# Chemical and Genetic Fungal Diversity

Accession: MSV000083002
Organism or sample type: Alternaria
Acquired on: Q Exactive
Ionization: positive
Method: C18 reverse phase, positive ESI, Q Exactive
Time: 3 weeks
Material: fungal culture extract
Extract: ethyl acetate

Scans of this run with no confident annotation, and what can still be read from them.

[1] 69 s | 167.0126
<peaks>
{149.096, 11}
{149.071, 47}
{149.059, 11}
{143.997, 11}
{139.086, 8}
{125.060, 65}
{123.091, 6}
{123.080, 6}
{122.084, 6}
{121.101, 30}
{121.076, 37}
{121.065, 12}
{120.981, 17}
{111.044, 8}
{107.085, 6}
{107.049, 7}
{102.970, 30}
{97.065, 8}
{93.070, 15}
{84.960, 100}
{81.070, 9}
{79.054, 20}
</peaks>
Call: Likely inorganic or metal-containing ion. A better scan would help confirm this.

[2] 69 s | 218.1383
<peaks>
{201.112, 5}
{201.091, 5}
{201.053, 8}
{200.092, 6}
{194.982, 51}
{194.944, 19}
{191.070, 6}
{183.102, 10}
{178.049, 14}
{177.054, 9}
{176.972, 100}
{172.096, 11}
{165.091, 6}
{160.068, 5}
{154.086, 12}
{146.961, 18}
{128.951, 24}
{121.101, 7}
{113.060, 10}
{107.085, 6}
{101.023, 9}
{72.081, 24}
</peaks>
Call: Mass differences fit C2H6O to 172.096, C6H10O4 to 72.081. The ion is C10H20NO4+. Much of the strong signal is not assigned to this ion.

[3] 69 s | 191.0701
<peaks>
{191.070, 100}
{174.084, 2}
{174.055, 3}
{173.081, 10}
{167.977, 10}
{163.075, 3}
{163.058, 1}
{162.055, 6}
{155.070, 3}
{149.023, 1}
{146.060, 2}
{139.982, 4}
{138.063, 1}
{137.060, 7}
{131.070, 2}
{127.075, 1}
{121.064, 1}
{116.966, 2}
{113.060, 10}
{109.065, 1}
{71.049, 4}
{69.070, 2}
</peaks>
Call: Mass differences fit CO to 163.075. Ion formula probably C11H11O3+. A better scan would help confirm this.

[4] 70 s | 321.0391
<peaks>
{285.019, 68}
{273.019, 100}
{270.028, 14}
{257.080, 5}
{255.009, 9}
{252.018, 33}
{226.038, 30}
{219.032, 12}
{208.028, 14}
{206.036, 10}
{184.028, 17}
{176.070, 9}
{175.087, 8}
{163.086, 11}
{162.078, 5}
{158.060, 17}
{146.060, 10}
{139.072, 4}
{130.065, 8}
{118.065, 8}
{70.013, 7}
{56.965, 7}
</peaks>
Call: Mass differences fit 2 H2O to 285.019. Tentatively NC(=O)c1ccc(C(O)C(CO)NC(=O)C(Cl)Cl)cc1 or a related isomer (C12H14Cl2N2O4, [M+H]+).
Candidates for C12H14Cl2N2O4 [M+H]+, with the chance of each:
- NC(=O)c1ccc(C(O)C(CO)NC(=O)C(Cl)Cl)cc1 0.36
- O=CNc1ccc(C(O)C(CO)NC(=O)C(Cl)Cl)cc1 (in silico) 0.03
- not listed 0.61

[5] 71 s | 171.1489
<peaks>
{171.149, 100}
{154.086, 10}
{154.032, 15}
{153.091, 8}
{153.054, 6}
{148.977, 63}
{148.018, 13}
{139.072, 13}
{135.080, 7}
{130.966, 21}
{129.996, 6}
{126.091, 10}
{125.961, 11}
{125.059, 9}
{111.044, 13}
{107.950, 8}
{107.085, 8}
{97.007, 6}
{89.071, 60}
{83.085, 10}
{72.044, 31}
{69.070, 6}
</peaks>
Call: Mass differences fit C2H7N to 126.091. Ion formula probably C9H19N2O+.

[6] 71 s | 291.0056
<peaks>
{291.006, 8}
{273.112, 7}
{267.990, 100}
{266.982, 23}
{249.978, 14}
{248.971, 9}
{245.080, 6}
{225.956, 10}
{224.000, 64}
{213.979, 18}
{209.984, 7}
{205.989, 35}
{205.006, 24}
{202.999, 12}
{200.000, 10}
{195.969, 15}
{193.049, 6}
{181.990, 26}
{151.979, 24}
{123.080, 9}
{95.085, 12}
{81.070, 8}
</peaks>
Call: Reads as iron adduct ion (FeC11H11N2O4+).

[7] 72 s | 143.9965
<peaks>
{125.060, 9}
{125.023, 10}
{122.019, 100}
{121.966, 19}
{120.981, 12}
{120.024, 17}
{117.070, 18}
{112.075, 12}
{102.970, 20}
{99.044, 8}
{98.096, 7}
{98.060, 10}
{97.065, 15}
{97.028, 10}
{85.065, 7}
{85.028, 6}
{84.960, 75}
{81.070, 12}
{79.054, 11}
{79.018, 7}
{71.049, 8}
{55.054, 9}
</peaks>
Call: Small ions: 97.028 C5H5O2+, 79.018 C5H3O+. No confident formula. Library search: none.

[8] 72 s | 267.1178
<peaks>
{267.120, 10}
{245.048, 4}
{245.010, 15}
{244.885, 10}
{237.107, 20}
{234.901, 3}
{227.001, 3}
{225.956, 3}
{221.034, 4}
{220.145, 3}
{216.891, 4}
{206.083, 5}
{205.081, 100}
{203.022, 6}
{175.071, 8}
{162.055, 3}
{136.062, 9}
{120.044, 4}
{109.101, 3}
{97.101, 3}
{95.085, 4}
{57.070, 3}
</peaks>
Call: Mass differences fit CH2O to 237.107. Ion formula probably C8H16N6NaO3+. A better scan would help confirm this.
Candidates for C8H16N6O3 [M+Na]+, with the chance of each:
- COCN(COC)c1nc(N)nc(NCO)n1 0.29
- COCNc1nc(NCO)nc(NCOC)n1 0.06
- COCNc1nc(N)nc(N(CO)COC)n1 0.03
- not listed 0.62

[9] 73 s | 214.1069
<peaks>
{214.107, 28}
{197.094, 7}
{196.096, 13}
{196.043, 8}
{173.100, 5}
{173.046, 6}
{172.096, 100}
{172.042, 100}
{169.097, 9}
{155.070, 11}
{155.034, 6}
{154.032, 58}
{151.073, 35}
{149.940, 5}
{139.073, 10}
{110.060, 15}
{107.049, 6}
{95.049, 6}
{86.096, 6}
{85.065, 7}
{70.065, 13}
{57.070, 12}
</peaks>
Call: Mass differences fit H2O to 196.096, C2H2O to 172.096. The ion is C10H16NO4+.

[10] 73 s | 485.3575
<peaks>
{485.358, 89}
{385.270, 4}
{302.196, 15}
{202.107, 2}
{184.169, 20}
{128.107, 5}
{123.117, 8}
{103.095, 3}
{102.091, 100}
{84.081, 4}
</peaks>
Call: [M+H]+ of C26H48N2O6, probably CC1(C)CC(OC(=O)CCC(=O)OC2CC(C)(C)N(CCO)C(C)(C)C2)CC(C)(C)N1CCO. Likely class: Piperidines.
Candidates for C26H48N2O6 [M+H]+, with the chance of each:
- CC1(C)CC(OC(=O)CCC(=O)OC2CC(C)(C)N(CCO)C(C)(C)C2)CC(C)(C)N1CCO 0.72
- CCON1C(C)(C)CC(OC(=O)CCC(=O)OC2CC(C)(C)N(OCC)C(C)(C)C2)CC1(C)C 0.04
- not listed 0.24

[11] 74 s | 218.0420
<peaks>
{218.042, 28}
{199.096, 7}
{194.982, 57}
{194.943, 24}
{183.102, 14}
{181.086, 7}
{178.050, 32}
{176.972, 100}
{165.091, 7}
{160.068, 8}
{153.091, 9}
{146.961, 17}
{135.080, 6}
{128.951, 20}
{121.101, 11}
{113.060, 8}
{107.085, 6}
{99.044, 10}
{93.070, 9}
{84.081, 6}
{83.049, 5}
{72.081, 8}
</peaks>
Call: Likely formula C9H9NO4 ([M+Na]+, ion C9H9NNaO4+). Much of the strong signal is not assigned to this ion.

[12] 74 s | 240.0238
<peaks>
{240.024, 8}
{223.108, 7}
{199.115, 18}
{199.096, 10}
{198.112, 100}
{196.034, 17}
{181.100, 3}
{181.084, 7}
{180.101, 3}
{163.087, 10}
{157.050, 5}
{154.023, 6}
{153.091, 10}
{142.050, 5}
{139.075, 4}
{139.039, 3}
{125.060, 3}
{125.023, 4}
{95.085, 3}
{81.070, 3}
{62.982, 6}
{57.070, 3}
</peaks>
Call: Mass differences fit CO2 to 196.034. No confident formula. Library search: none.

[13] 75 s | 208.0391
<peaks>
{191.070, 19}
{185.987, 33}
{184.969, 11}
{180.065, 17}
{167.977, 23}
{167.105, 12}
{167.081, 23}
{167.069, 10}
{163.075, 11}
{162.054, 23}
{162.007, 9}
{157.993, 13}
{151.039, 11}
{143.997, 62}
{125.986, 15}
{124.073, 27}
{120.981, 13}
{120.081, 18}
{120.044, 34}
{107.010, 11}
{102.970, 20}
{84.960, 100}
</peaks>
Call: Likely inorganic or metal-containing ion. A better scan would help confirm this.

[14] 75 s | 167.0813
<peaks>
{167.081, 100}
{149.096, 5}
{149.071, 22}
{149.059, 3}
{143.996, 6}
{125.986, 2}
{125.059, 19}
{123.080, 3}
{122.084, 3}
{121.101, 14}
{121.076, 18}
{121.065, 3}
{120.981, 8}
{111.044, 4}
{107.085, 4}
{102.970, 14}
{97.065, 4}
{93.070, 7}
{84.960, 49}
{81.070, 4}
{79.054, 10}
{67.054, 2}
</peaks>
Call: Mass differences fit H2O to 149.071, CH2O2 to 121.076. Likely formula C8H10N2O2 ([M+H]+, ion C8H11N2O2+).

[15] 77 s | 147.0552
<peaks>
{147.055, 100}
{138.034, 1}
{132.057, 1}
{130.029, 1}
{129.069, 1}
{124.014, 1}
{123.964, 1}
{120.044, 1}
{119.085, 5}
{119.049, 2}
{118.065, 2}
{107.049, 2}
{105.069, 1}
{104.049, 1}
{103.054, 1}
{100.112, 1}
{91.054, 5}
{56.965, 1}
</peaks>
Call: Mass differences fit NH3 to 130.029, HCN to 120.044, HNCO to 104.049. Likely formula C8H6N2O ([M+H]+, ion C8H7N2O+).
